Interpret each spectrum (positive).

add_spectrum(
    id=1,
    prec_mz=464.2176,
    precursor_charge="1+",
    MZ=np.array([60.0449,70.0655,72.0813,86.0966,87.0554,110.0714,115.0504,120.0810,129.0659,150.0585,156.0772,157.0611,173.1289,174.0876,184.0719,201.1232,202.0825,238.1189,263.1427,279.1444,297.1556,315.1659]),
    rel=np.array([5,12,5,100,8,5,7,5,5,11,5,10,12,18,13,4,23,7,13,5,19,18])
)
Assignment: C18H34N5O7S+; most likely C18H33N5O7S as [M+H]+. No structure assigned. Confidence 0.85. Observed at 1.9 min.
Chance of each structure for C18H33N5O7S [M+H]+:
  CCC(C)C(NC(=O)C(CO)NC(=O)C(N)CC(N)=O)C(=O)NC(CCSC)C(=O)O (in silico) (10%)
  CSCCC(NC(=O)C(CC(C)C)NC(=O)C(CO)NC(=O)C(N)CC(N)=O)C(=O)O (in silico) (6%)
  not listed (84%)

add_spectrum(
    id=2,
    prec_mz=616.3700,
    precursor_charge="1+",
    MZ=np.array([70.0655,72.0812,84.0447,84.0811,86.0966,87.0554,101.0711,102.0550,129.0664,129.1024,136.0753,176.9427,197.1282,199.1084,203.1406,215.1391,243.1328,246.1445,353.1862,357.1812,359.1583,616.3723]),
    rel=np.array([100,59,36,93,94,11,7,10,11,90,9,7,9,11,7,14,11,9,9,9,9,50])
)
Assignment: Best ion formula, uncertain: C27H50N7O9+. Confidence 0.59. Observed at 1.9 min.

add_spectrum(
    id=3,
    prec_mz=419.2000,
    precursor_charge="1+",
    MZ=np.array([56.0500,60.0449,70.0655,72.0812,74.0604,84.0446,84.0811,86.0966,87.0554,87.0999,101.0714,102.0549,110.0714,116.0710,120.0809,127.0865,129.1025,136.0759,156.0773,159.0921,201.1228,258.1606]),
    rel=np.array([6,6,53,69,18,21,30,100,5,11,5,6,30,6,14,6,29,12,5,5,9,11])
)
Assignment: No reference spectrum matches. Ranked ion formulas (unconfirmed): C22H31N2O4S+ 0.27. Low-mass fragments fit 86.0966 C5H12N+, 72.0812 C4H10N+, 70.0655 C4H8N+. Observed at 1.9 min.

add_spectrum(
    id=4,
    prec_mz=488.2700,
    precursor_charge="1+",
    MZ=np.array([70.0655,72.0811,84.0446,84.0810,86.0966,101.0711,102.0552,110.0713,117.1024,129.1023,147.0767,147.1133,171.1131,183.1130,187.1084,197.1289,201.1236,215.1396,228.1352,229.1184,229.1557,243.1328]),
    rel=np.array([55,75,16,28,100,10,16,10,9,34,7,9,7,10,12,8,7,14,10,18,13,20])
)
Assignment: Best ion formula, uncertain: C21H38N5O8+. Confidence 0.68. Observed at 1.9 min.

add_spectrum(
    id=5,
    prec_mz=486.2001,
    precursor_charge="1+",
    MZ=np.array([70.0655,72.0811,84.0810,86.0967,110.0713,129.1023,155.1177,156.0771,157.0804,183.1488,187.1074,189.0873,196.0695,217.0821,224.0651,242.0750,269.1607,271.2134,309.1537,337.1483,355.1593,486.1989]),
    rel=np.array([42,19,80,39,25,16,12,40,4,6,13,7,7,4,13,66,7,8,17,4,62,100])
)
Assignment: C18H33N5NaO7S+; most likely C18H33N5O7S as [M+Na]+. No structure assigned. Another ion of the same compound would help confirm this. Confidence 0.78. Observed at 1.9 min.

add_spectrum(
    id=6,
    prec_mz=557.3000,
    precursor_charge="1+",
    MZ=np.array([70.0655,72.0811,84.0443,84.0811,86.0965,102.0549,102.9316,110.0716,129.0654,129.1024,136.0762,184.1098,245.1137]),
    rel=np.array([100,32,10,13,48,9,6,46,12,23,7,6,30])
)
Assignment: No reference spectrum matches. No formula scored well. Low-mass fragments fit 110.0716 C5H8N3+, 86.0965 C5H12N+, 70.0655 C4H8N+. Observed at 1.9 min.

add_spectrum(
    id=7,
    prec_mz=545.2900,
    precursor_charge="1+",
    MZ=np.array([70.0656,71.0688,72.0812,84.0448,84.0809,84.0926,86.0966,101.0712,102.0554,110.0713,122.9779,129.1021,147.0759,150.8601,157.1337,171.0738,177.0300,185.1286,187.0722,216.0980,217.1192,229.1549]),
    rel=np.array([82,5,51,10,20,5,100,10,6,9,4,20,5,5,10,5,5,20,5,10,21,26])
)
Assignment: Best ion formula, uncertain: C23H41N6O9+. This scan alone may not settle the call. Confidence 0.87. Observed at 1.8 min.

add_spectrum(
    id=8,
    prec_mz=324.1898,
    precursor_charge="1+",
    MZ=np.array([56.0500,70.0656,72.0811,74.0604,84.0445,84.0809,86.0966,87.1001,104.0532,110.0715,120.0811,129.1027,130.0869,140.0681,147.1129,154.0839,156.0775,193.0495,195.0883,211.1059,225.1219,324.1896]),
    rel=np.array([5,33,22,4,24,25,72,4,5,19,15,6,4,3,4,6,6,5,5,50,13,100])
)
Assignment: C14H27N3NaO4+; most likely C14H27N3O4 as [M+Na]+. No structure assigned. Confidence 0.80. Observed at 1.9 min.

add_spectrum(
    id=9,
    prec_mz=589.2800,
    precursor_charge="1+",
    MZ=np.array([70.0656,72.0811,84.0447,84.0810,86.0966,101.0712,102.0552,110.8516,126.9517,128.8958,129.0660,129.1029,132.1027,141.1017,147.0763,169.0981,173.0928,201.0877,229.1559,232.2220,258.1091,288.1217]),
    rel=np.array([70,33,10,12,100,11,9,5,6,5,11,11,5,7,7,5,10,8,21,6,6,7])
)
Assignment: Best ion formula, uncertain: C24H41N6O11+. This scan alone may not settle the call. Confidence 0.67. Observed at 1.9 min.

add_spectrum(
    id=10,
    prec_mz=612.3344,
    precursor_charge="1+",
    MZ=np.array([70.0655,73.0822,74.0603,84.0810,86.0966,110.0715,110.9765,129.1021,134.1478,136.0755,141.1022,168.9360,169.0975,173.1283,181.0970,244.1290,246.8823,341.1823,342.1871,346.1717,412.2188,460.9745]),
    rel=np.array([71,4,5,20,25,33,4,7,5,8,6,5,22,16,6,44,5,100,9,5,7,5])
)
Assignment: Best ion formula, uncertain: C27H46N7O9+. Confidence 0.85. Observed at 1.9 min.

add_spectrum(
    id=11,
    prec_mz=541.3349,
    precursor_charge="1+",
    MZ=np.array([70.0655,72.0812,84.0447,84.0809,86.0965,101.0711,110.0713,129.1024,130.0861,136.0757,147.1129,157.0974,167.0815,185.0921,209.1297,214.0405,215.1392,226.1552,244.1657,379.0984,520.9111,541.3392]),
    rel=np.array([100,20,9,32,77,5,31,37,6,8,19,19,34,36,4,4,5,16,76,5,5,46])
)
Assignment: C25H45N6O7+; most likely C25H44N6O7 as [M+H]+. No structure assigned. Confidence 0.82. Observed at 2.0 min.

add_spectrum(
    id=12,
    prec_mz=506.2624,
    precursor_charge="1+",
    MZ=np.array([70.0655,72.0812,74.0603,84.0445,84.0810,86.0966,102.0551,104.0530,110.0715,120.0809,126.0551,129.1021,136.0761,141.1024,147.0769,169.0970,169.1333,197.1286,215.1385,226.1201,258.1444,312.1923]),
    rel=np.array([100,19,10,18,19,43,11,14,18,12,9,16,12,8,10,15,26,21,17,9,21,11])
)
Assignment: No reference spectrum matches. No formula scored well. Low-mass fragments fit 86.0966 C5H12N+, 72.0812 C4H10N+, 70.0655 C4H8N+. Observed at 2.0 min.

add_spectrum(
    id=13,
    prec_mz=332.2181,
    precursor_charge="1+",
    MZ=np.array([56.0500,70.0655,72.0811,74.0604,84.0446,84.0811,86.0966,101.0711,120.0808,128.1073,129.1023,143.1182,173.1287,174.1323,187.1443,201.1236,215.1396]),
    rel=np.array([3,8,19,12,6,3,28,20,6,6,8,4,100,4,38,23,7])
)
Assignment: C15H30N3O5+; most likely C15H29N3O5 as [M+H]+. No structure assigned. Confidence 0.98. Observed at 1.8 min.
Chance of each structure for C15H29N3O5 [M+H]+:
  Thr-Val-Leu, CC(C)CC(NC(=O)C(NC(=O)C(N)C(C)O)C(C)C)C(=O)O (20%)
  Thr-Val-Ile, CCC(C)C(NC(=O)C(NC(=O)C(N)C(C)O)C(C)C)C(=O)O (14%)
  not listed (66%)

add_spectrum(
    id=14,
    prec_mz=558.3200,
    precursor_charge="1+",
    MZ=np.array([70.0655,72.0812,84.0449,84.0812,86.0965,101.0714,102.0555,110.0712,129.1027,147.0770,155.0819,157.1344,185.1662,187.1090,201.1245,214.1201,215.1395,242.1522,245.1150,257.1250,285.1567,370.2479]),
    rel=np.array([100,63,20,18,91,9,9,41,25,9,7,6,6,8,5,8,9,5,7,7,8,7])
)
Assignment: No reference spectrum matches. No formula scored well. Low-mass fragments fit 86.0965 C5H12N+, 72.0812 C4H10N+, 70.0655 C4H8N+. Observed at 1.9 min.

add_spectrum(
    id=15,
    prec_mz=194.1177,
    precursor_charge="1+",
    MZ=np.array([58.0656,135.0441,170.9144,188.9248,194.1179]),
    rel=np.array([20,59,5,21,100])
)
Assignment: [M]+ of C11H16NO2; a weak lead is (4-carboxyphenyl)methyl-trimethylazanium, C[N+](C)(C)Cc1ccc(C(=O)O)cc1 or something close to it. Class: Benzene and substituted derivatives. Confidence 0.52. Observed at 1.9 min.
Chance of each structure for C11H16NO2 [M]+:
  (4-carboxyphenyl)methyl-trimethylazanium, C[N+](C)(C)Cc1ccc(C(=O)O)cc1 (43%)
  (3-carboxyphenyl)methyl-trimethylazanium, C[N+](C)(C)Cc1cccc(C(=O)O)c1 (3%)
  not listed (54%)

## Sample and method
Organism: Mus musculus
Instrument: Q Exactive
Study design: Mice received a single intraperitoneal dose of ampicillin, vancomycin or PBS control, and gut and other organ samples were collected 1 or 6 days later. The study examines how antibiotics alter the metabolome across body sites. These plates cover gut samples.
Extract: methanol-water (1:1)
Method: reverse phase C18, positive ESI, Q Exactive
Project: ABX 3D Mouse Plates 1-16
Keywords: 3DMouse
MassIVE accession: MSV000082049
